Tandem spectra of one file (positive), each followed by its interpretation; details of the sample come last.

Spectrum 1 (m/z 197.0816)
ms2 = [(95.050, 0.08, "C6H7O+"), (111.046, 0.10), (113.061, 0.10), (123.045, 0.70, "C7H7O2+"), (127.040, 0.08, "C6H7O3+"), (133.065, 0.06, "C9H9O+"), (136.049, 0.04), (139.039, 1.00, "C7H7O3+"), (140.040, 0.08), (150.031, 0.15, "C8H6O3+•"), (151.076, 0.08, "C9H11O2+"), (153.020, 0.08, "C7H5O4+"), (155.036, 0.40), (179.069, 0.16), (197.084, 0.08, "C10H13O4+ precursor")]
Interpretation: [M+H]+ of C10H12O4; a weak lead is 1-(2,4,6-trihydroxyphenyl)butan-1-one, CCCC(=O)c1c(O)cc(O)cc1O or something close to it. Class: Organooxygen compounds. Elutes at 3.9 min.
Ranked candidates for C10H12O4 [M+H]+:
1-(2,4,6-trihydroxyphenyl)butan-1-one, CCCC(=O)c1c(O)cc(O)cc1O, p=0.33
2',4',5'-Trihydroxybutyrophenone, CCCC(=O)c1cc(O)c(O)cc1O, p=0.17
1-(2,3,5-trihydroxyphenyl)butan-1-one, CCCC(=O)c1cc(O)cc(O)c1O, p=0.03
1-(2,3,4-trihydroxyphenyl)butan-1-one, CCCC(=O)c1ccc(O)c(O)c1O, p=0.03
not listed, p=0.44

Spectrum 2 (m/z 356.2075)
ms2 = [(107.054, 0.03), (107.087, 0.05), (114.019, 0.04, "C4H4NO3+"), (135.117, 1.00, "C10H15+"), (136.119, 0.07), (145.015, 0.03), (161.059, 0.03), (170.046, 0.06, "C7H8NO4+"), (176.057, 0.07, "C6H10NO5+"), (180.068, 0.03), (188.056, 0.18, "C7H10NO5+"), (194.082, 0.06, "C10H12NO3+"), (254.103, 0.65, "C12H16NO5+"), (255.105, 0.08), (282.170, 0.05, "C15H24NO4+"), (310.165, 0.97, "C16H24NO5+"), (311.168, 0.14), (356.208, 0.13, "C18H30NO6+ precursor")]
Interpretation: Ion C18H30NO6+, likely [M+H]+ of C18H29NO6; structure open. Elutes at 3.9 min.

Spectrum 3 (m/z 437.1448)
ms2 = [(107.050, 1.00, "C7H7O+"), (108.053, 0.09), (151.037, 0.04), (181.050, 0.15, "C9H9O4+"), (193.051, 0.14, "C10H9O4+"), (205.052, 0.09), (211.061, 0.18, "C10H11O5+"), (235.060, 0.19, "C12H11O5+"), (247.061, 0.17, "C13H11O5+"), (259.062, 0.07, "C14H11O5+"), (287.092, 0.08, "C16H15O5+"), (299.091, 0.07, "C17H15O5+"), (303.051, 0.06, "C15H11O7+"), (317.099, 0.06), (335.093, 0.06, "C20H15O5+"), (341.099, 0.07), (353.102, 0.23, "C20H17O6+"), (365.102, 0.04, "C21H17O6+")]
Interpretation: [M+H]+ of C21H24O10; probably Nothofagin, O=C(CCc1ccc(O)cc1)c1c(O)cc(O)c(C2OC(CO)C(O)C(O)C2O)c1O or a near isomer. Class: Linear 1,3-diarylpropanoids. Elutes at 3.9 min.
Ranked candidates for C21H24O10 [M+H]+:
Nothofagin, O=C(CCc1ccc(O)cc1)c1c(O)cc(O)c(C2OC(CO)C(O)C(O)C2O)c1O, p=0.46
Phloridzin, O=C(CCc1ccc(O)cc1)c1c(O)cc(O)cc1OC1OC(CO)C(O)C(O)C1O, p=0.03
not listed, p=0.51

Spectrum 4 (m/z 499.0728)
ms2 = [(127.042, 0.06), (219.031, 0.10), (234.998, 0.08), (235.026, 0.41, "C11H7O6+"), (236.030, 0.06), (245.007, 0.13), (263.020, 0.19, "C12H7O7+"), (271.061, 0.86, "C15H11O5+"), (273.004, 0.13), (275.021, 0.10), (287.023, 0.06), (291.017, 0.14), (300.995, 0.09), (319.015, 0.14, "C7H11O14+"), (337.019, 1.00, "C14H9O10+"), (338.023, 0.17), (445.044, 0.09), (481.066, 0.07)]
Interpretation: Ion C20H19O15+, likely [M+H]+ of C20H18O15; structure open. Elutes at 4.2 min.

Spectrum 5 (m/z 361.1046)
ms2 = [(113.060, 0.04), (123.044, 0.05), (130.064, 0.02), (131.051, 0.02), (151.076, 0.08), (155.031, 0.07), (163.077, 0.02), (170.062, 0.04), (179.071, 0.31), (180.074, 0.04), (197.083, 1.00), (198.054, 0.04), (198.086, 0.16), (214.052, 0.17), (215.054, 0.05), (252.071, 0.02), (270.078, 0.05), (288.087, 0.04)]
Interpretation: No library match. Formula candidates: C12H22N2NaO7S+ 0.13. Elutes at 4.3 min.

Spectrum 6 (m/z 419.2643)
ms2 = [(81.071, 0.10, "C6H9+"), (105.070, 0.07, "C8H9+"), (107.085, 0.13, "C8H11+"), (109.100, 0.12), (119.085, 0.12, "C9H11+"), (123.116, 0.18), (127.112, 0.13, "C8H15O+"), (133.102, 0.23, "C10H13+"), (135.116, 1.00), (136.122, 0.13), (143.106, 0.15, "C8H15O2+"), (147.117, 0.19, "C11H15+"), (153.127, 0.10), (161.134, 0.12, "C12H17+"), (163.147, 0.07), (203.180, 0.40, "C15H23+"), (204.185, 0.11), (221.191, 0.46, "C15H25O+")]
Interpretation: Ion C21H39O8+, likely [M+H]+ of C21H38O8; structure open. Elutes at 4.4 min.

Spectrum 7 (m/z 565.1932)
ms2 = [(85.029, 0.02), (129.056, 0.02), (131.050, 0.02), (147.066, 0.01), (153.019, 0.26, "C7H5O4+"), (154.022, 0.01), (171.030, 0.04, "C7H7O5+"), (219.028, 0.01), (257.081, 1.00, "C15H13O4+"), (258.085, 0.17), (259.088, 0.02), (269.083, 0.03), (271.061, 0.02), (285.076, 0.02), (299.092, 0.03), (323.090, 0.02), (327.126, 0.01), (562.165, 0.02)]
Interpretation: [M+H]+ of C27H32O13; a weak lead is CC1OC(OCC2OC(Oc3cc(O)c4c(c3)OC(c3ccccc3)CC4=O)C(O)C(O)C2O)C(O)C(O)C1O or something close to it. Class: Flavonoids. Elutes at 4.6 min.
Ranked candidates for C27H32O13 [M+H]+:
CC1OC(OCC2OC(Oc3cc(O)c4c(c3)OC(c3ccccc3)CC4=O)C(O)C(O)C2O)C(O)C(O)C1O, p=0.24
Pinocembrin 7-rhamnosylglucoside, CC1OC(OC2C(Oc3cc(O)c4c(c3)OC(c3ccccc3)CC4=O)OC(CO)C(O)C2O)C(O)C(O)C1O, p=0.17
CC1OC(OC2C(O)C(CO)OC(Oc3cc(O)c4c(c3)OC(c3ccccc3)CC4=O)C2O)C(O)C(O)C1O, p=0.04
not listed, p=0.55

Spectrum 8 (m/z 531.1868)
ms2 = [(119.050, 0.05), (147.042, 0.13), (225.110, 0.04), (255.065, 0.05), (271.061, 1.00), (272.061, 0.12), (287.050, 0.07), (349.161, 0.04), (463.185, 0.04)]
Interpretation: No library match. Formula candidates: C26H28N4NaO7+ 0.08. Elutes at 4.6 min.

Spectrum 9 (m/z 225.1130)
ms2 = [(91.056, 0.05), (109.030, 0.05), (111.043, 0.06), (119.050, 0.11, "C8H7O+"), (123.045, 0.19, "C7H7O2+"), (127.039, 0.23, "C6H7O3+"), (137.023, 0.04, "C7H5O3+"), (137.060, 0.42, "C8H9O2+"), (139.039, 0.91, "C7H7O3+"), (140.043, 0.09), (141.090, 0.08), (147.045, 0.06, "C9H7O2+"), (151.038, 0.08), (153.018, 0.11), (155.034, 1.00, "C7H7O4+"), (156.036, 0.05), (165.054, 0.35, "C9H9O3+"), (225.112, 0.10, "C12H17O4+ precursor")]
Interpretation: [M+H]+ of C12H16O4; best candidate, uncertain: 2,4,6-trihydroxyphenylhexan-1-one, CCCCCC(=O)c1c(O)cc(O)cc1O. Class: Organooxygen compounds. Elutes at 4.7 min.
Ranked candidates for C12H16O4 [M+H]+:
2,4,6-trihydroxyphenylhexan-1-one, CCCCCC(=O)c1c(O)cc(O)cc1O, p=0.62
not listed, p=0.38

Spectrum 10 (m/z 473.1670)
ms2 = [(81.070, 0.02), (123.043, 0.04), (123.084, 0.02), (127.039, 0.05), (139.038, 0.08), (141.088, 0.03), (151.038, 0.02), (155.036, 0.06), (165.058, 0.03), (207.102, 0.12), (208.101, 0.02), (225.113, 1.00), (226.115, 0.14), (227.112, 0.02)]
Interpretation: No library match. No formula scored well. Elutes at 5.3 min.

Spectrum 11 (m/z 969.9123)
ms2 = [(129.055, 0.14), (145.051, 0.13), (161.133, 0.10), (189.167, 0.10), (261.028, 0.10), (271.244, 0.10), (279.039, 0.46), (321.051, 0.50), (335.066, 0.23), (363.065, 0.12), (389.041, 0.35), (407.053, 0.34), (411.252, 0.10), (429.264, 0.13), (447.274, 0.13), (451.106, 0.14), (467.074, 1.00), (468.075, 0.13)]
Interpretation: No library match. No formula scored well. By mass alone: 161.133 C12H17+, 129.055 C6H9O3+. Elutes at 5.5 min.

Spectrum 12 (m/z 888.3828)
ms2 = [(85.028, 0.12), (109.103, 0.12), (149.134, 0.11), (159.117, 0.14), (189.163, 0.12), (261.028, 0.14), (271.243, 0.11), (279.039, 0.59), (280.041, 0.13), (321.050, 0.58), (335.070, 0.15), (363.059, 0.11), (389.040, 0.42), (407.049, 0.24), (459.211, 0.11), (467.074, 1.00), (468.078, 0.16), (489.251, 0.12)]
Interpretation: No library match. No formula scored well. By mass alone: 159.117 C12H15+. Elutes at 5.6 min.

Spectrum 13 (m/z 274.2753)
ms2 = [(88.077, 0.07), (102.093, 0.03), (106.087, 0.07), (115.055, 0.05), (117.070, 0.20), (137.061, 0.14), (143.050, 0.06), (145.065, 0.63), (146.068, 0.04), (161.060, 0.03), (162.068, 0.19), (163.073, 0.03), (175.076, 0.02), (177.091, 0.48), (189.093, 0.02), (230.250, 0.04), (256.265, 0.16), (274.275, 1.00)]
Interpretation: Composition C16H36NO2+; not identified further. Elutes at 5.8 min.

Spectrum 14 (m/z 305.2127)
ms2 = [(115.055, 0.05, "C9H7+"), (117.071, 0.31, "C9H9+"), (118.075, 0.04), (137.061, 0.28, "C8H9O2+"), (143.050, 0.07, "C10H7O+"), (145.065, 1.00, "C10H9O+"), (146.069, 0.16), (155.062, 0.04), (162.069, 0.20), (163.074, 0.08), (175.077, 0.08, "C11H11O2+"), (177.093, 0.77), (178.097, 0.08), (179.074, 0.04), (189.091, 0.04)]
Interpretation: [M+H-H2O]+ of C19H30O4, probably 8-Gingerol, CCCCCCCC(O)CC(=O)CCc1ccc(O)c(OC)c1. Class: Phenols. Elutes at 6.6 min.
Ranked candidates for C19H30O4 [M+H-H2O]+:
8-Gingerol, CCCCCCCC(O)CC(=O)CCc1ccc(O)c(OC)c1, p=0.73
not listed, p=0.27

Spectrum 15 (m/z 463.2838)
ms2 = [(67.055, 0.04), (81.070, 0.04, "C6H9+"), (95.086, 0.09, "C7H11+"), (98.985, 0.05, "H4O4P+"), (105.070, 0.03), (109.103, 0.08), (119.087, 0.05, "C9H11+"), (123.117, 0.04, "C9H15+"), (127.017, 0.11, "C2H8O4P+"), (137.134, 0.03), (147.118, 0.03), (155.010, 0.07, "C3H8O5P+"), (161.134, 0.04), (183.044, 0.05), (201.053, 0.07, "C5H14O6P+"), (263.237, 0.03), (337.276, 1.00, "C21H37O3+"), (338.280, 0.28)]
Interpretation: [M+H]+ of C23H43O7P; a weak lead is CCCCCC=CCC=CCCCCCCCC(=O)OCC(O)COP(=O)(O)OCC or something close to it. Class: Glycerophospholipids. Elutes at 7.5 min.
Ranked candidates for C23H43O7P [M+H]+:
CCCCCC=CCC=CCCCCCCCC(=O)OCC(O)COP(=O)(O)OCC, p=0.41
CCCCCC=CCC=CCCCCCCCC(=O)OC(CO)COP(=O)(O)OCC (in silico), p=0.05
not listed, p=0.54

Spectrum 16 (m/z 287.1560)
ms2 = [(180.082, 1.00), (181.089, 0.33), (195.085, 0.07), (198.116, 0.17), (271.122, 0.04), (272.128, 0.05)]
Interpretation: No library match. Formula candidates: C20H19N2+ 0.44. Elutes at 7.6 min.

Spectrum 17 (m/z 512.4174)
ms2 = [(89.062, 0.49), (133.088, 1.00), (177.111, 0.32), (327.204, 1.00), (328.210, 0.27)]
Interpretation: Ion formula probably C26H58NO8+. The call may need more than this one scan. Elutes at 7.8 min.

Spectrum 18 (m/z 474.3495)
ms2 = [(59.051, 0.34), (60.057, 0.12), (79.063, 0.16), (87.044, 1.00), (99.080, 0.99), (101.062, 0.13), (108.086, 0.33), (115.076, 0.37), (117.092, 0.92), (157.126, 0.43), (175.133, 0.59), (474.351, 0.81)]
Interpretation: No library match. No formula scored well. By mass alone: 117.092 C6H13O2+, 115.076 C6H11O2+, 87.044 C4H7O2+. Elutes at 7.9 min.

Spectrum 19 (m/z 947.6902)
ms2 = [(99.080, 0.12, "C6H11O+"), (101.097, 0.06, "C6H13O+"), (115.075, 0.15, "C6H11O2+"), (117.091, 1.00, "C6H13O2+"), (118.100, 0.06), (157.123, 0.20, "C9H17O2+"), (159.140, 0.05), (175.134, 0.88, "C9H19O3+"), (176.137, 0.10), (233.176, 0.41, "C12H25O4+"), (291.219, 0.14, "C15H31O5+"), (349.262, 0.11), (407.297, 0.05, "C28H39O2+")]
Interpretation: [M+H]+ of C48H98O17, probably CC(O)COC(C)COC(C)COC(C)COC(C)COC(C)COC(C)COC(C)COC(C)COC(C)COC(C)COC(C)COC(C)COC(C)COC(C)COC(C)CO. Class: Organooxygen compounds. Elutes at 8.0 min.
Ranked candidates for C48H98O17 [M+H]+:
CC(O)COC(C)COC(C)COC(C)COC(C)COC(C)COC(C)COC(C)COC(C)COC(C)COC(C)COC(C)COC(C)COC(C)COC(C)COC(C)CO, p=0.72
OCCCOCCCOCCCOCCCOCCCOCCCOCCCOCCCOCCCOCCCOCCCOCCCOCCCOCCCOCCCOCCCO, p=0.06
not listed, p=0.22

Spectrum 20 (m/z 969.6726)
ms2 = [(117.092, 0.01, "C6H13O2+"), (175.134, 0.01, "C9H19O3+"), (233.174, 0.01), (969.672, 1.00, "C48H98NaO17+ precursor")]
Interpretation: [M+Na]+ of C48H98O17; best candidate, uncertain: CC(O)COC(C)COC(C)COC(C)COC(C)COC(C)COC(C)COC(C)COC(C)COC(C)COC(C)COC(C)COC(C)COC(C)COC(C)COC(C)CO. Class: Organooxygen compounds. This ion alone may not settle the call. Elutes at 8.0 min.

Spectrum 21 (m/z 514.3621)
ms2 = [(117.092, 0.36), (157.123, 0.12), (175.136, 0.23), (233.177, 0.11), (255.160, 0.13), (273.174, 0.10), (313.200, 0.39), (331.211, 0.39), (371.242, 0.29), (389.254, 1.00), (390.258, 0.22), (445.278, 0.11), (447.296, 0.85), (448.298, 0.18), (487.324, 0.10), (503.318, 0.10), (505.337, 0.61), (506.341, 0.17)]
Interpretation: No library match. No formula scored well. By mass alone: 157.123 C9H17O2+, 117.092 C6H13O2+. Elutes at 8.2 min.

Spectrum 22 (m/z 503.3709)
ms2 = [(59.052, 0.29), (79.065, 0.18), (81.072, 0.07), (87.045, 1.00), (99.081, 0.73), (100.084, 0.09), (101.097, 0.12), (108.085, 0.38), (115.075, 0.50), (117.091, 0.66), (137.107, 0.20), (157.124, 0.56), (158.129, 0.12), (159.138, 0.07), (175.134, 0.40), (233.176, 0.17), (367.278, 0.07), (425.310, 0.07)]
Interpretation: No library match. Formula candidates: C26H51N2O7+ 0.09. By mass alone: 137.107 C8H13N2+, 101.097 C6H13O+, 99.081 C6H11O+, 87.045 C4H7O2+. Elutes at 8.2 min.

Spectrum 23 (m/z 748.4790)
ms2 = [(137.061, 0.19, "C8H9O2+"), (231.178, 0.07), (249.187, 0.26), (277.181, 0.98, "C17H25O3+"), (278.183, 0.23), (295.191, 0.08, "C17H27O4+"), (313.274, 0.21, "C19H37O3+"), (320.224, 0.09, "C19H30NO3+"), (351.218, 0.16, "C20H31O5+"), (352.220, 0.06), (454.293, 0.04, "C21H45NO7P+"), (589.448, 1.00, "C36H61O6+"), (590.454, 0.34), (591.455, 0.07), (607.458, 0.30, "C36H63O7+"), (608.460, 0.10), (730.470, 0.11, "C38H69NO10P+"), (731.468, 0.06)]
Interpretation: Ion formula probably C38H71NO11P+. Elutes at 8.4 min.

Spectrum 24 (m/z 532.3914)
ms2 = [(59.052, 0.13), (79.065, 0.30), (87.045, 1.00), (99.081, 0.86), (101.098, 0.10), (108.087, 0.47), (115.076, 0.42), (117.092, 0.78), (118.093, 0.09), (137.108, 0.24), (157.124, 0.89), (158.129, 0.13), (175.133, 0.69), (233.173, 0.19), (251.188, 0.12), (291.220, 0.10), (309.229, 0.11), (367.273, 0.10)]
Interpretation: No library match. No formula scored well. By mass alone: 137.108 C8H13N2+, 117.092 C6H13O2+, 115.076 C6H11O2+, 99.081 C6H11O+. Elutes at 8.4 min.

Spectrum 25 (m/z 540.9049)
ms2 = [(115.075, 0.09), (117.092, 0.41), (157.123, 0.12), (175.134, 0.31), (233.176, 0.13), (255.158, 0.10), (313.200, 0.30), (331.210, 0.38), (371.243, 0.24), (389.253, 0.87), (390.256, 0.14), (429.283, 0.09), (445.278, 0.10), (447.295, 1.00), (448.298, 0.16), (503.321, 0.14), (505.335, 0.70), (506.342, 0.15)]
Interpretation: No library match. No formula scored well. By mass alone: 157.123 C9H17O2+, 117.092 C6H13O2+. Elutes at 8.5 min.

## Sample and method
Source given for the study: food metagenome
Mass spectrometer: maXis
This injection: material: Strawberries_raw
Study: Qemistree Food data set with inputs
Accession: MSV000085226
